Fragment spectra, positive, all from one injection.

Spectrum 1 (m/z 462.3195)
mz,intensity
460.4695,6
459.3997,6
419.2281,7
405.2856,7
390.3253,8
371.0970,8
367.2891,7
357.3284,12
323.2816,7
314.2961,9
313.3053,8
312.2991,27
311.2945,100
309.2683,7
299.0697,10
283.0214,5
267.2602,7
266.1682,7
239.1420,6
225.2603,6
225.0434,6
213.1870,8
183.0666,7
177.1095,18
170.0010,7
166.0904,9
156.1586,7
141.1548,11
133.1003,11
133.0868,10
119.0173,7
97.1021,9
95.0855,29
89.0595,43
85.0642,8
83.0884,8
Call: Ion formula probably C27H44NO5+. Observed at 7.9 min.
Peak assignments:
- m/z 85.0642 C5H9O+
- m/z 95.0855 C7H11+
- m/z 239.1420 C17H19O+
- m/z 311.2945 C20H39O2+

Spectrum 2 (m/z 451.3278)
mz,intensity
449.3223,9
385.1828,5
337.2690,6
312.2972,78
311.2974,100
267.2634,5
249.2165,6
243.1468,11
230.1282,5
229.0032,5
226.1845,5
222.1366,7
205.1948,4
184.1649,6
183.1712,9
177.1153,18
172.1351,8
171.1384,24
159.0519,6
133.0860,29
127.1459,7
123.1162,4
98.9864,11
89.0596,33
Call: Low-mass fragments fit 171.1384 C10H19O2+, 89.0596 C4H9O2+. Often a marker: 89.0596 (polyethylene glycol unit); isomers are possible. Observed at 7.9 min.

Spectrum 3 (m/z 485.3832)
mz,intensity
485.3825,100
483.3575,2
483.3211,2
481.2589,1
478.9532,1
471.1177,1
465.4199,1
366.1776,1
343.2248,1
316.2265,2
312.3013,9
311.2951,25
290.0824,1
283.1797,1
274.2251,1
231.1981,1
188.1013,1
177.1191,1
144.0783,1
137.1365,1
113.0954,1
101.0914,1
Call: Ion formula probably C28H53O6+. Observed at 7.9 min.
Peak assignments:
- m/z 113.0954 C7H13O+
- m/z 311.2951 C20H39O2+
- m/z 485.3825 precursor
Possible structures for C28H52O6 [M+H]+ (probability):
- C=C(C)C(=O)OCCOCCOCCOC(=O)CCCCCCCCCCCCCCCCC: 0.09
- CCC1OC(CC2C(CC)OC(OC3C(CC)OC(O)C(C)C3C)C(O)C2C)C(C)C(C)C1C: 0.04
- none of these: 0.87

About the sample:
Organism: Homo sapiens
Mass spectrometer: maXis impact HD
Preparation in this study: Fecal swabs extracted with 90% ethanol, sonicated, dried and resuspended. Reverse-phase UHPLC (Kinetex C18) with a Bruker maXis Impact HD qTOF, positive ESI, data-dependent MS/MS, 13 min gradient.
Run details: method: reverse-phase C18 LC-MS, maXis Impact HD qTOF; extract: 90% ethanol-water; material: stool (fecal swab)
Data set: American Gut Phase 1 - Metabolomics
